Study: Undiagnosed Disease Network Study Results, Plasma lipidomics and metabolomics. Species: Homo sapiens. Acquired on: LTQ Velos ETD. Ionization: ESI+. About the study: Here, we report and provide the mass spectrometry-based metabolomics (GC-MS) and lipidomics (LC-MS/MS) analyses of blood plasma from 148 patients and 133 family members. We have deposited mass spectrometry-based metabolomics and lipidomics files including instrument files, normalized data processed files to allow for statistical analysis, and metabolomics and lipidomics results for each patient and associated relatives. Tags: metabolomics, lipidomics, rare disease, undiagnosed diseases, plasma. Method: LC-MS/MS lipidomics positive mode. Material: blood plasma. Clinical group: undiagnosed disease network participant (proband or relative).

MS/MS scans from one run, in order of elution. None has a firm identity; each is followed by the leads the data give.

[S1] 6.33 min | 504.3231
319.1087  72 = C17H20O4P+ (C12H27N lost)
375.1721  999 = C21H28O4P+ (C8H19N lost)
431.2344  679 = C25H36O4P+ (C4H11N lost)
487.2974  186 = C29H44O4P+ (NH3 lost)
Assignment: Tentative composition C29H47NO4P+.
Structure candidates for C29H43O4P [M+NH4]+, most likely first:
- CC(C)(C)c1cc2c(c(C(C)(C)C)c1)OP(=O)(O)Oc1c(cc(C(C)(C)C)cc1C(C)(C)C)C2 0.47
- something else 0.53

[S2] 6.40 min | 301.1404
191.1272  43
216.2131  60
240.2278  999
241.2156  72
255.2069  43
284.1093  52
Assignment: The ion is C16H22NaO4+. Another ion of the same compound would help confirm this.

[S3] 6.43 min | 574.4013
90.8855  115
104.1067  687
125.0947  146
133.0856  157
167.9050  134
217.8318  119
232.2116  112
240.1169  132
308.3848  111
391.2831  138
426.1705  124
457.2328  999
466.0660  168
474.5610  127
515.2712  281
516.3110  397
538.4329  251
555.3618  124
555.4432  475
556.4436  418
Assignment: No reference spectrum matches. Formula: undetermined. Small ions: 133.0856 C6H13O3+, 104.1067 C5H14NO+.

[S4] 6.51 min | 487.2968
319.1091  154 = C17H20O4P+ (C12H24 lost)
375.1719  999 = C21H28O4P+ (C8H16 lost)
431.2340  163 = C25H36O4P+ (C4H8 lost)
Assignment: [M+H]+ of C29H43O4P; best candidate, uncertain: CC(C)(C)c1cc2c(c(C(C)(C)C)c1)OP(=O)(O)Oc1c(cc(C(C)(C)C)cc1C(C)(C)C)C2.
Structure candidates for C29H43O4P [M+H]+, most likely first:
- CC(C)(C)c1cc2c(c(C(C)(C)C)c1)OP(=O)(O)Oc1c(cc(C(C)(C)C)cc1C(C)(C)C)C2 0.53
- CC(C)(C)c1ccc2c(C(C)(C)C)c1Cc1c(C(C)(C)C)ccc(c1C(C)(C)C)OP(=O)(O)O2 0.04
- COP1(=O)Oc2c(cc(C(C)(C)C)cc2C(C)(C)C)-c2cc(C(C)(C)C)cc(C(C)(C)C)c2O1 0.04
- CC(C)(C)c1cc2c(c(C(C)(C)C)c1)Cc1c(cc(C(C)(C)C)cc1C(C)(C)C)OP(=O)(O)O2 0.04
- something else 0.35

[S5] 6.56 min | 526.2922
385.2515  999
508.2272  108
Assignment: Probably LPE 22:6, C27H44NO7P, as [M+H]+. This scan alone may not settle the call.

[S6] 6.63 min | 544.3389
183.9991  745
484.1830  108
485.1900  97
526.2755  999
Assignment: Tentative composition C28H51NO7P+. This scan alone may not settle the call. Much of the strong signal is not assigned to this ion.

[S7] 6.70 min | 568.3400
104.1068  590 = C5H14NO+
105.1101  50
184.0733  999 = C5H15NO4P+
508.2520  256
509.2544  377
550.3293  105 = C30H49NO6P+ (H2O lost)
568.3382  307 = C30H51NO7P+ (precursor)
Assignment: A weak lead: LPC 22:6, C30H50NO7P, [M+H]+.

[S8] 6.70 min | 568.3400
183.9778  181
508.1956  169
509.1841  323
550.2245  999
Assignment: The ion is C30H51NO7P+. This scan alone may not settle the call. Much of the strong signal is not assigned to this ion.

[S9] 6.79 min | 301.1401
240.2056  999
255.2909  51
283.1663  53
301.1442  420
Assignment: Tentative composition C16H22NaO4+. This scan alone may not settle the call. Much of the strong signal is not assigned to this ion.

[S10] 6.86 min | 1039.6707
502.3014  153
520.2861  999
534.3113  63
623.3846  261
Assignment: Tentative composition C52H101N2O14P2+. This scan alone may not settle the call. Much of the strong signal is not assigned to this ion.

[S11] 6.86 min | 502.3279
95.0854  10 = C7H11+
124.9999  46 = C2H6O4P+
163.0157  79 = C5H8O4P+
181.0263  29 = C5H10O5P+
184.0734  18 = C5H15NO4P+
361.2742  17 = C23H37O3+ (C3H12NO3P lost)
443.2561  189 = C23H40O6P+ (C3H9N lost)
444.2596  25
502.3298  999 = C26H49NO6P+ (precursor)
Assignment: Tentative composition C26H49NO6P+.

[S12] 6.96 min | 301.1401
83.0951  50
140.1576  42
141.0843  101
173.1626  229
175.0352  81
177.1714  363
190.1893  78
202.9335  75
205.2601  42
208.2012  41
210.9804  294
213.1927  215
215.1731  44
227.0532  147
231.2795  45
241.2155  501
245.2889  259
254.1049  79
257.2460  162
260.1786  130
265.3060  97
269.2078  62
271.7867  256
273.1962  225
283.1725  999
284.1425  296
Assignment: Tentative composition C16H22NaO4+. This scan alone may not settle the call.

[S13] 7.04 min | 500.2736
337.2739  81 = C21H37O3+ (C2H7NNaO4P lost)
439.2220  131 = C21H37NaO6P+ (C2H7NO lost)
457.2325  999 = C21H39NaO7P+ (C2H5N lost)
Assignment: A weak lead: LPE 18:2, C23H44NO7P, [M+Na]+.

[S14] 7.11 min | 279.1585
95.0851  57 = C7H11+ (C9H12O4 lost)
109.1012  48 = C8H13+ (C8H10O4 lost)
149.0233  999 = C8H5O3+ (C8H18O lost)
Assignment: [M+H]+ of C16H22O4; a weak lead is Dibutyl phthalate, CCCCOC(=O)c1ccccc1C(=O)OCCCC or something close to it. Likely class: Benzene and substituted derivatives.
Structure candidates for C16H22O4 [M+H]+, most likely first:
- Dibutyl phthalate, CCCCOC(=O)c1ccccc1C(=O)OCCCC 0.52
- Diisobutyl phthalate, CC(C)COC(=O)c1ccccc1C(=O)OCC(C)C 0.07
- MEHP, CCCCC(CC)COC(=O)c1ccccc1C(=O)O 0.05
- something else 0.36

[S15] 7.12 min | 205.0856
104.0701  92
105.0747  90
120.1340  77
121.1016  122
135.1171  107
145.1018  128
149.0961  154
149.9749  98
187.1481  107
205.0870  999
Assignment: Tentative composition C12H13O3+.

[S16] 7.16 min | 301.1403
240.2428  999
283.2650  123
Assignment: The ion is C16H22NaO4+. Another ion of the same compound would help confirm this.

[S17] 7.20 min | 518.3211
146.9818  999 = C2H5NaO4P+
313.2737  680 = C19H37O3+
459.2483  986 = C21H41NaO7P+ (C3H9N lost)
518.3223  212 = C24H50NNaO7P+ (precursor)
Assignment: A weak lead: LPC 16:0, C24H50NO7P, [M+Na]+.

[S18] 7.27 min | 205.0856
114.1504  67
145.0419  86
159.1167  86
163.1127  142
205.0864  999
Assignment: Tentative composition C12H13O3+. This scan alone may not settle the call.

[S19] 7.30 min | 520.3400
104.1069  371 = C5H14NO+
146.9819  88
184.0735  999 = C5H15NO4P+
461.2550  86
502.3303  90 = C26H49NO6P+ (H2O lost)
520.3396  196 = C26H51NO7P+ (precursor)
Assignment: A weak lead: LPC 18:2, C26H50NO7P, [M+H]+.
